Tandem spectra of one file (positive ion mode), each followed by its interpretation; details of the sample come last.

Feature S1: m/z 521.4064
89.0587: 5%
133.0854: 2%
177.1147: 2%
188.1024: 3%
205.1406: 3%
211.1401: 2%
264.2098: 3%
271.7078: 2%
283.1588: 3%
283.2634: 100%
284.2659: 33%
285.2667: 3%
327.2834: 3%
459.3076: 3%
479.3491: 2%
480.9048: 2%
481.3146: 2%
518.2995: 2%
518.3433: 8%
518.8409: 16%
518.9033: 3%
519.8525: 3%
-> [M+H]+ of C28H56O8; a weak lead is CCCCCCCCCCCCCCCC(=O)OCCOCCOCCOCCOCCOCCO or something close to it. Confidence 0.65. It comes off at 444 s.
Ranked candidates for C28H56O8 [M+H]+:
CCCCCCCCCCCCCCCC(=O)OCCOCCOCCOCCOCCOCCO, p=0.65
none of these, p=0.35

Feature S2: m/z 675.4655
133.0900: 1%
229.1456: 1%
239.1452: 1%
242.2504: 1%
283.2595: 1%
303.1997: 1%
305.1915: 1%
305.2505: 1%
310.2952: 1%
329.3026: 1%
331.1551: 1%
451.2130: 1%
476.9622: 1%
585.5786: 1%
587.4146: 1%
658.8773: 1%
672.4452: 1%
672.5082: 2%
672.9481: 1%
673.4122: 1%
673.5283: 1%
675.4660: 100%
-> Ion formula probably C34H68NaO11+. A better scan would help confirm this. It comes off at 442 s.

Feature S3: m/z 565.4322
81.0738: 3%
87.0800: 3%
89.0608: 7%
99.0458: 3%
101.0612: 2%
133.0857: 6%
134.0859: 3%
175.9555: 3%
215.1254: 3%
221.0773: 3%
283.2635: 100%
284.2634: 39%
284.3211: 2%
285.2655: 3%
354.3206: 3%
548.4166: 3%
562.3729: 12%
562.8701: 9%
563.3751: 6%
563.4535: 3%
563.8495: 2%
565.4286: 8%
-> Ion formula probably C30H61O9+. A better scan would help confirm this. Confidence 0.76. It comes off at 443 s.

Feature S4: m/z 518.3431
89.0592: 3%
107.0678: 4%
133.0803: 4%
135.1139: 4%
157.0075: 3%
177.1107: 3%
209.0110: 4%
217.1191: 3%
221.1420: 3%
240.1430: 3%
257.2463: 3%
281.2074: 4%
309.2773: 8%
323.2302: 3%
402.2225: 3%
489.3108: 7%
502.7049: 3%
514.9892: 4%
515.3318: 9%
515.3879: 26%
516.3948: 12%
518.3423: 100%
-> Fragments with one fitting formula: 89.0592 C4H9O2+. No formula scored well. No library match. It comes off at 430 s.

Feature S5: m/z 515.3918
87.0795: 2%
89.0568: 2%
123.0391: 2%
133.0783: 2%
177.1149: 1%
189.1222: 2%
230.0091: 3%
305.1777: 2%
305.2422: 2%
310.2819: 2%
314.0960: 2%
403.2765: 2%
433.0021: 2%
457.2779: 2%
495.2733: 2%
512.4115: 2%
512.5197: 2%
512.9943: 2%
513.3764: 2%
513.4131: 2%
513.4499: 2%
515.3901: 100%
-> Ion formula probably C27H56NaO7+. A better scan would help confirm this. It comes off at 438 s.

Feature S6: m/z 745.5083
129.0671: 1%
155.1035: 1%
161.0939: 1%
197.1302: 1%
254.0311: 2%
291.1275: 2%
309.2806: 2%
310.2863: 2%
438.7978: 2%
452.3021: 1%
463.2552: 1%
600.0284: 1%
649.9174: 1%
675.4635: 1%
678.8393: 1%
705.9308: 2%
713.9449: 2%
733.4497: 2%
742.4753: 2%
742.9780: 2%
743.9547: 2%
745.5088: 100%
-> Composition C38H74NaO12+; not identified further. A better scan would help confirm this. It comes off at 446 s.

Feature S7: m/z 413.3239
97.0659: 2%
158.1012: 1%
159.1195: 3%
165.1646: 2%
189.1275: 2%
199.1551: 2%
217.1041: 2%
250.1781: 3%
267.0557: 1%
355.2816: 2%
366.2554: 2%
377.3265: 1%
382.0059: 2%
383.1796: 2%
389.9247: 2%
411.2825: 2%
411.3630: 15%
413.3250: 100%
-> Ion formula probably C22H46NaO5+. Another ion of the same compound would help confirm this. It comes off at 424 s.

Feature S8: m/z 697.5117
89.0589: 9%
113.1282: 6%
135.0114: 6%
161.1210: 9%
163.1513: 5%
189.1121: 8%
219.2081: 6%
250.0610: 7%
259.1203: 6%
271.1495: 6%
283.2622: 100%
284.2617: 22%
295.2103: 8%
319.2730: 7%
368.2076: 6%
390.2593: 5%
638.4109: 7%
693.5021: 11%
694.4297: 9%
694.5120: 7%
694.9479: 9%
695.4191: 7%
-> Ion formula probably C36H73O12+. A better scan would help confirm this. Confidence 0.69. It comes off at 440 s.

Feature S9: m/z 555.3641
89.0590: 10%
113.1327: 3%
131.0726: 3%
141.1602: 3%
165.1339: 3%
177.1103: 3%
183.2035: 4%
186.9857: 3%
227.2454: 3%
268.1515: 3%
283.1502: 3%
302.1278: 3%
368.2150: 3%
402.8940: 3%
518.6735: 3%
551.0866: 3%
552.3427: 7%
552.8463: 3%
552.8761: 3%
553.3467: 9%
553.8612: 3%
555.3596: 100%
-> Fragments with one fitting formula: 113.1327 C8H17+, 89.0590 C4H9O2+. No formula scored well. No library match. It comes off at 415 s.

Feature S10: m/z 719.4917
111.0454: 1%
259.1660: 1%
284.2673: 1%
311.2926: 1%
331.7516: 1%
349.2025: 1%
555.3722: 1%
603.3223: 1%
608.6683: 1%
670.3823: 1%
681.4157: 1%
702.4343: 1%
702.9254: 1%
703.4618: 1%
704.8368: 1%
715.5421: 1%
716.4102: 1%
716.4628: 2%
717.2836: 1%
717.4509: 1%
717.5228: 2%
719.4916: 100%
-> Ion formula probably C36H72NaO12+. A better scan would help confirm this. It comes off at 440 s.

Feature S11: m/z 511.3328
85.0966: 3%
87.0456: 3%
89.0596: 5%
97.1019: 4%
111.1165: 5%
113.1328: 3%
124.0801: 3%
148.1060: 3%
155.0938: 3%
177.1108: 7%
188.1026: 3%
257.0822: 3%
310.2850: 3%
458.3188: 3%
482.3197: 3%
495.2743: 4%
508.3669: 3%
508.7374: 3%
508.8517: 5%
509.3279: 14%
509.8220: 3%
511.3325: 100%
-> Fragments with one fitting formula: 113.1328 C8H17+, 111.1165 C8H15+, 89.0596 C4H9O2+. No formula scored well. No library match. It comes off at 417 s.

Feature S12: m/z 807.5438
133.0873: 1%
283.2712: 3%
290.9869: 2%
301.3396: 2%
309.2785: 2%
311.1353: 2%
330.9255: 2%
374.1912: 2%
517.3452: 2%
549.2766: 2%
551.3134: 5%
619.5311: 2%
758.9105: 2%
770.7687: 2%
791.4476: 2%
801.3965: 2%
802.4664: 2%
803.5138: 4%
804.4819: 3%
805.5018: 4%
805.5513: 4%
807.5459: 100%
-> Ion formula probably C40H80NaO14+. Another ion of the same compound would help confirm this. It comes off at 436 s.

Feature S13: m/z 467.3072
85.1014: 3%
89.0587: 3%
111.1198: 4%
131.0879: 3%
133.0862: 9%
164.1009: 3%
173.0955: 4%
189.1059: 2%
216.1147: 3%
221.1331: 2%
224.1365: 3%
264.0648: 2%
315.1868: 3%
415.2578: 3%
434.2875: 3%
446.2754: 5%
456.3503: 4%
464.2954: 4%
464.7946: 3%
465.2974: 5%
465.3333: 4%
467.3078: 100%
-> Fragments with one fitting formula: 133.0862 C6H13O3+, 85.1014 C6H13+. No formula scored well. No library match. It comes off at 421 s.

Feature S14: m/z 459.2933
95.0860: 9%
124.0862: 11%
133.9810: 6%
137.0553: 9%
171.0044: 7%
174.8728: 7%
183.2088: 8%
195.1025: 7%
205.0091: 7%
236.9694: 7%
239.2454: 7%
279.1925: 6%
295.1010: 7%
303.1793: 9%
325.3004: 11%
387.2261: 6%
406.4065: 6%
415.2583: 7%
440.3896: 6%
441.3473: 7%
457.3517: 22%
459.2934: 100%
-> Fragments with one fitting formula: 124.0862 C6H10N3+, 95.0860 C7H11+. No formula scored well. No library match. It comes off at 435 s.

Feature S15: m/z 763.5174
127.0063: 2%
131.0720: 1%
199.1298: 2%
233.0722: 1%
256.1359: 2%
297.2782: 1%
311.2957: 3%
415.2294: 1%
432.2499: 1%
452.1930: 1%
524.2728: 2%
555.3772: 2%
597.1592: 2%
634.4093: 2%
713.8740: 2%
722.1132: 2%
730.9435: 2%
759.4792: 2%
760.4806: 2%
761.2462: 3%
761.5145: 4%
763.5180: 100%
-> Ion formula probably C38H76NaO13+. Another ion of the same compound would help confirm this. It comes off at 437 s.

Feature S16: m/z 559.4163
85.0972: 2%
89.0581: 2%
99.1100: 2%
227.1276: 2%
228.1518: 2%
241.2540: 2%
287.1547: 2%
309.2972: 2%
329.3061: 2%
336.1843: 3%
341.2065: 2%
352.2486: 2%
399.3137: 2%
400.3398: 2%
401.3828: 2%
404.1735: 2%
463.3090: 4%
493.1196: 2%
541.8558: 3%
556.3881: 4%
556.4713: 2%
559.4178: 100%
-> Ion formula probably C29H60NaO8+. A better scan would help confirm this. It comes off at 433 s.

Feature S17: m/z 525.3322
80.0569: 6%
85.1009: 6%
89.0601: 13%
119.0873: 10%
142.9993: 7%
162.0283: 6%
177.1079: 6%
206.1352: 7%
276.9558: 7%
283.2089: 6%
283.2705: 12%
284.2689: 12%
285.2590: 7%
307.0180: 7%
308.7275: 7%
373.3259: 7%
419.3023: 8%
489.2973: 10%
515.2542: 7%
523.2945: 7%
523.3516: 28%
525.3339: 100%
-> Fragments with one fitting formula: 89.0601 C4H9O2+, 85.1009 C6H13+. No formula scored well. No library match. It comes off at 433 s.

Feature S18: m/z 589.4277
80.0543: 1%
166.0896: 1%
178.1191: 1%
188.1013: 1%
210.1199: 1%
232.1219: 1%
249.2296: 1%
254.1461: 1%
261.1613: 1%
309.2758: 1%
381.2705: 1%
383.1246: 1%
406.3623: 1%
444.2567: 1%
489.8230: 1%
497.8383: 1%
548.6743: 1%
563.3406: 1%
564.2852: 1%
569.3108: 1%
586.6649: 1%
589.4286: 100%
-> Ion formula probably C30H62NaO9+. Another ion of the same compound would help confirm this. It comes off at 420 s.

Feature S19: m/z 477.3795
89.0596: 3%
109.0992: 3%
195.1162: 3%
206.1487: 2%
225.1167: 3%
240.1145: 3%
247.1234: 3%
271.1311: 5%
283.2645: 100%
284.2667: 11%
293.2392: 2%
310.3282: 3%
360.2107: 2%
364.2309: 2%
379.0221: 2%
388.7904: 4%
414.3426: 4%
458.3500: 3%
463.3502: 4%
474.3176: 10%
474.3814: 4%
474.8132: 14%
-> Ion formula probably C26H53O7+. A better scan would help confirm this. It comes off at 446 s.

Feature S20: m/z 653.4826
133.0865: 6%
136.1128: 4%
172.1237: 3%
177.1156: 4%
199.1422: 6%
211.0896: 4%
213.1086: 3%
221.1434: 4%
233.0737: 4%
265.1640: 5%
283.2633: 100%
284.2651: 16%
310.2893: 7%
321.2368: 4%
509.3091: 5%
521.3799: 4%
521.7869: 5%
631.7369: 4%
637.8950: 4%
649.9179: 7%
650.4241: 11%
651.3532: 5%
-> Main product ions: 283.2633 C18H35O2+, 133.0865 C6H13O3+. Ion formula probably C34H69O11+. Confidence 0.82. It comes off at 440 s.

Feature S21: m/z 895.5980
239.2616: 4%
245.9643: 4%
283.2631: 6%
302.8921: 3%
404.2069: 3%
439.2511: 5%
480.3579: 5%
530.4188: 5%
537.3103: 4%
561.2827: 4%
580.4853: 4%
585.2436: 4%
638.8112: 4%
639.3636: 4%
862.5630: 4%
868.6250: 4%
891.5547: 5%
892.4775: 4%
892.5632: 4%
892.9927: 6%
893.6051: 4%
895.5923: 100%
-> Ion formula probably C44H88NaO16+. Another ion of the same compound would help confirm this. It comes off at 436 s.

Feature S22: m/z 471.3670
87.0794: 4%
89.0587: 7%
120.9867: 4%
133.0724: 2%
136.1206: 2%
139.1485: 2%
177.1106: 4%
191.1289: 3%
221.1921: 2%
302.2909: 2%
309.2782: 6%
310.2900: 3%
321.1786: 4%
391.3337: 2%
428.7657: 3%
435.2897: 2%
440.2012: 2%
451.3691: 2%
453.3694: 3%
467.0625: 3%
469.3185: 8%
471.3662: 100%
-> Ion formula probably C27H51O6+. A better scan would help confirm this. It comes off at 440 s.
